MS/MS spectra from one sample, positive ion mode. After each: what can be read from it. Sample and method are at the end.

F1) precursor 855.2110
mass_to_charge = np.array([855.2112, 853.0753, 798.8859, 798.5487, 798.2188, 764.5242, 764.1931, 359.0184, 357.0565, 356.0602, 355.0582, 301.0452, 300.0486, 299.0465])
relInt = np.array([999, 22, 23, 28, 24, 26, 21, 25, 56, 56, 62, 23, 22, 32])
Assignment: Tentative composition C42H40NaO18+. Estimated probability 0.78. Retention time: 449 s.
Peak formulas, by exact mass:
300.0486 = C12H12O9+•
355.0582 = C20H12NaO5+
357.0565 = C16H14NaO8+
798.2188 = C42H38O16+•
855.2112 = precursor

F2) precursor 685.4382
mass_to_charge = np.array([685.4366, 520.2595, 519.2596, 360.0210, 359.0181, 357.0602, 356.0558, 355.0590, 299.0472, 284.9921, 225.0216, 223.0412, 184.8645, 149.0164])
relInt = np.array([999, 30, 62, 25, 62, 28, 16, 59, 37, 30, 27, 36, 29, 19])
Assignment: Tentative composition C42H63NaO4P+. Another ion of the same compound would help confirm this. Retention time: 415 s.

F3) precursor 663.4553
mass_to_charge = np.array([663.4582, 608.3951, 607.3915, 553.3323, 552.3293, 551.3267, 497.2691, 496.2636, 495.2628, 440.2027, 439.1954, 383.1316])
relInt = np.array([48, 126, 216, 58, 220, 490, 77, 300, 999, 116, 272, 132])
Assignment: Tentative composition C42H64O4P+. The call may need more than this one scan. Retention time: 504 s.

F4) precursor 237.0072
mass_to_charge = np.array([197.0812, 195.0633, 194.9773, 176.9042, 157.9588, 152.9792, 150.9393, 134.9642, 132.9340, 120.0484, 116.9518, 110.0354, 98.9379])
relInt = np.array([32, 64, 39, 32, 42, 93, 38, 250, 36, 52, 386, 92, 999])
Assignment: Reads as inorganic or metal-containing ion. Estimated probability 0.80. Retention time: 166 s.

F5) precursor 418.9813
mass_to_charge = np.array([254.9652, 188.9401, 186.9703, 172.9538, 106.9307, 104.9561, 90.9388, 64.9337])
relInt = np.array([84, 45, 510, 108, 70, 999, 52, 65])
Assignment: Reads as inorganic or metal-containing ion. Estimated probability 0.80. Retention time: 569 s.

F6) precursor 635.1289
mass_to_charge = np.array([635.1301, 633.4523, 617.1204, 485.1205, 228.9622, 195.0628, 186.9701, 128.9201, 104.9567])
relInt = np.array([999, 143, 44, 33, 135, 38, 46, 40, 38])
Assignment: Reads as inorganic or metal-containing ion. A better scan would help confirm this. Estimated probability 0.78. Retention time: 359 s.

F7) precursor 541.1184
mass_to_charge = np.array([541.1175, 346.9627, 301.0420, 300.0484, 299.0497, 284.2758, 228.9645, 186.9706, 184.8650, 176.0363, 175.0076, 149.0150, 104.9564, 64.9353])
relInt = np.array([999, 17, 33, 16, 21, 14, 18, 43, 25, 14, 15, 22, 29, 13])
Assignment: Reads as inorganic or metal-containing ion. A better scan would help confirm this. Estimated probability 0.78. Retention time: 467 s.

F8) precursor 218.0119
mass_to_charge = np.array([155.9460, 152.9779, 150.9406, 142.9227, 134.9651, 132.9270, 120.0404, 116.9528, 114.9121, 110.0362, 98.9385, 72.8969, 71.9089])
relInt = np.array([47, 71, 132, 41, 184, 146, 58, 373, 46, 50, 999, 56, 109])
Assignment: Reads as inorganic or metal-containing ion. Estimated probability 0.80. Retention time: 179 s.

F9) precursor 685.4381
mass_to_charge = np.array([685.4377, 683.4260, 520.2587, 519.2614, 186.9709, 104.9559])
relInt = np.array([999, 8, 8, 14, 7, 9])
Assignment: Tentative composition C42H63NaO4P+. Another ion of the same compound would help confirm this. Retention time: 490 s.

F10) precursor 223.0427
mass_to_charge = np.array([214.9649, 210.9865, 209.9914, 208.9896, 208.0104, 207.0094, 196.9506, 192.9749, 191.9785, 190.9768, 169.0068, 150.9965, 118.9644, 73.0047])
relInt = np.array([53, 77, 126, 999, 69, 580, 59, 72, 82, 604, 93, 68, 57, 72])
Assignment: Reads as inorganic or metal-containing ion. A better scan would help confirm this. Estimated probability 0.73. Retention time: 239 s.

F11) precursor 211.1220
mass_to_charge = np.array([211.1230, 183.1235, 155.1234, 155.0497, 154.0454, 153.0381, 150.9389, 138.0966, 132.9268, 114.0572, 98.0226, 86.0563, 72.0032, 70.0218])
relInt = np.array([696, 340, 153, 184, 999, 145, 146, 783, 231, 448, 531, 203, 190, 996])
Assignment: No annotation. Retention time: 151 s.

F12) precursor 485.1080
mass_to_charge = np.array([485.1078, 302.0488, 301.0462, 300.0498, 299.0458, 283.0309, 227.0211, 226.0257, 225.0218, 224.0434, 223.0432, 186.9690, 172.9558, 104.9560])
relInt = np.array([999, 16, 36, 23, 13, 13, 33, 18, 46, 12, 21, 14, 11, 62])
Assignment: Reads as metal adduct ion. Estimated probability 0.58. Retention time: 345 s.

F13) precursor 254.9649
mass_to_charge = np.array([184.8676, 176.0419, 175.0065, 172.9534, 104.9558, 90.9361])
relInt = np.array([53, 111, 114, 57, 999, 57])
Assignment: Reads as inorganic or metal-containing ion. Estimated probability 0.80. Retention time: 470 s.

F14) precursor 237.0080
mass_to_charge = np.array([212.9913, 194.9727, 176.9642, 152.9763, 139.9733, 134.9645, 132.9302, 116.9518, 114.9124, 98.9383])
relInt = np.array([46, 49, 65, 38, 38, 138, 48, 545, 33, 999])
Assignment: Reads as inorganic or metal-containing ion. Estimated probability 0.80. Retention time: 128 s.

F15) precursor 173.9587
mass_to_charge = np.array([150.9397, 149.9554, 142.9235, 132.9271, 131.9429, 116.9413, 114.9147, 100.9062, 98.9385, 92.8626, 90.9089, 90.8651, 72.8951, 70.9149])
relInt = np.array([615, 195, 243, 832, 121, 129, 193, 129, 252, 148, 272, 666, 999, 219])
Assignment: Reads as inorganic or metal-containing ion. Estimated probability 0.80. Retention time: 576 s.

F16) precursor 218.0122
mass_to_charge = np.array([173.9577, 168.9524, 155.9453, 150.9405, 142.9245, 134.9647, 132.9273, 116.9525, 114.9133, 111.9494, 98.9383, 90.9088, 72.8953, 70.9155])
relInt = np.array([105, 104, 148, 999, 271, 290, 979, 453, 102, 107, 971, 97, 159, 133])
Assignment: Reads as inorganic or metal-containing ion. Estimated probability 0.80. Retention time: 588 s.

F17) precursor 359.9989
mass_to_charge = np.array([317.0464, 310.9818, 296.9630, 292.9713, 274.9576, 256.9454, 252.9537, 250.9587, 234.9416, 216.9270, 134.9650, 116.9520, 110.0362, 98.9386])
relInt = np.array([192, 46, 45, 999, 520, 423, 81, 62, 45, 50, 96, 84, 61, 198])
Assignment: Reads as inorganic or metal-containing ion. Estimated probability 0.80. Retention time: 585 s.

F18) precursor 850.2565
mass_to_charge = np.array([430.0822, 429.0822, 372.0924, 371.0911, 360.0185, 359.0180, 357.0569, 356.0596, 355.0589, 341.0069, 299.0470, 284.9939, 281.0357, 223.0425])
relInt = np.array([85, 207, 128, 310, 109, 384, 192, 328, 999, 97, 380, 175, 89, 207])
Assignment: Tentative composition C42H44NO18+. Another ion of the same compound would help confirm this. Estimated probability 0.78. Retention time: 455 s.
Peak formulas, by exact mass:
281.0357 = C5H13O13+
284.9939 = C3H9O15+
371.0911 = C23H15O5+
429.0822 = C21H17O10+
430.0822 = C13H20NO15+

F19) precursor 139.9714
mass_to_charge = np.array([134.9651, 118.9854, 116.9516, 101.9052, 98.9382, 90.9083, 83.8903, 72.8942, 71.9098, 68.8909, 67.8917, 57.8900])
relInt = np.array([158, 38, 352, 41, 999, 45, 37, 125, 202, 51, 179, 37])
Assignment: Reads as inorganic or metal-containing ion. Estimated probability 0.80. Retention time: 578 s.

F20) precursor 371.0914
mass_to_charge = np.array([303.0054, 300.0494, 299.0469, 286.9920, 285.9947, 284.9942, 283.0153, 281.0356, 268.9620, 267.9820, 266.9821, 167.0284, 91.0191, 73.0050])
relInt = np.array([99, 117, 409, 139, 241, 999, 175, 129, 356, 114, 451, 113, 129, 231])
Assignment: Reads as iron adduct ion (FeC14H23N2O6+). A better scan would help confirm this. Estimated probability 0.73. Retention time: 371 s.

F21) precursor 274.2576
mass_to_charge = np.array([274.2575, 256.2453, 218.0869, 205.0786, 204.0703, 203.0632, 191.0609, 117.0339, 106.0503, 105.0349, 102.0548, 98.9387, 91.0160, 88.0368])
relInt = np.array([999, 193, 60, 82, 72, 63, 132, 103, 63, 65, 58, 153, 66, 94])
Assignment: Neutral losses: H2O to 256.2453. Retention time: 255 s.

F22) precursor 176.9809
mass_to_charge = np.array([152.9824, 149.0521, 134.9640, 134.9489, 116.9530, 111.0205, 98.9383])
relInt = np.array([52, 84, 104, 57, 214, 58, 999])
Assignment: Reads as inorganic or metal-containing ion. Estimated probability 0.80. Retention time: 186 s.

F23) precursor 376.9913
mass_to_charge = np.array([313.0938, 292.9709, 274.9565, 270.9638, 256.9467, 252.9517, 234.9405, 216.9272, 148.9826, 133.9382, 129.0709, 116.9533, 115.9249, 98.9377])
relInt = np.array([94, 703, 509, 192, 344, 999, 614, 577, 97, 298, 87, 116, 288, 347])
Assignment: Reads as inorganic or metal-containing ion. Estimated probability 0.80. Retention time: 585 s.

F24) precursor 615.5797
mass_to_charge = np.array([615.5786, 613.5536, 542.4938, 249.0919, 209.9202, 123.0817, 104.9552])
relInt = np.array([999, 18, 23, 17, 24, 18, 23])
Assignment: Reads as inorganic or metal-containing ion. A better scan would help confirm this. Estimated probability 0.78. Retention time: 528 s.

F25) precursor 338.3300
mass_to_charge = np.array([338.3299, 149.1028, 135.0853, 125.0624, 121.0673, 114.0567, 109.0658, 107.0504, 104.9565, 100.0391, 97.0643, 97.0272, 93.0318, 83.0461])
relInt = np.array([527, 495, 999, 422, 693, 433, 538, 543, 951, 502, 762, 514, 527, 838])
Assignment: Not annotated. Retention time: 403 s.

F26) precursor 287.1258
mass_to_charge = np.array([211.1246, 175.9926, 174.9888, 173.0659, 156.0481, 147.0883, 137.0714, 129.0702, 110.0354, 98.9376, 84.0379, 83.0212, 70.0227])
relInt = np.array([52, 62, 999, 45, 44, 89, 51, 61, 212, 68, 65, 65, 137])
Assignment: Unknown. Retention time: 224 s.

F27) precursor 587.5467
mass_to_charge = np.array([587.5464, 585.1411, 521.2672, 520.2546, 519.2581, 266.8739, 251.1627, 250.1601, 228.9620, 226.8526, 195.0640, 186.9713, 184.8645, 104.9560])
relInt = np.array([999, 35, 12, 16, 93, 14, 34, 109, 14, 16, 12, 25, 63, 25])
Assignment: Reads as inorganic or metal-containing ion. A better scan would help confirm this. Estimated probability 0.78. Retention time: 418 s.

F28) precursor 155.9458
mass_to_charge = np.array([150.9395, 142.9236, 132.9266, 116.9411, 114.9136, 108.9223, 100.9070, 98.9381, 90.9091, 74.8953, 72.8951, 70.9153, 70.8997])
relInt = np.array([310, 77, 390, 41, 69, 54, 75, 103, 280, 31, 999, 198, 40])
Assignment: Reads as inorganic or metal-containing ion. Estimated probability 0.80. Retention time: 572 s.

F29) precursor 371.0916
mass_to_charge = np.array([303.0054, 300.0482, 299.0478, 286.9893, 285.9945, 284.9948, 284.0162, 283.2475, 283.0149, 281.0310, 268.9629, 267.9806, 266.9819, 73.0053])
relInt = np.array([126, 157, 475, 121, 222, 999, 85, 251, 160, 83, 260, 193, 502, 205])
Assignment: Reads as iron adduct ion (FeC14H23N2O6+). A better scan would help confirm this. Estimated probability 0.73. Retention time: 345 s.

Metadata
Acquired on: impact HD
Run type: blank
Project: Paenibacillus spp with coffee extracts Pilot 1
Tags: Paenibacillus, Coffee
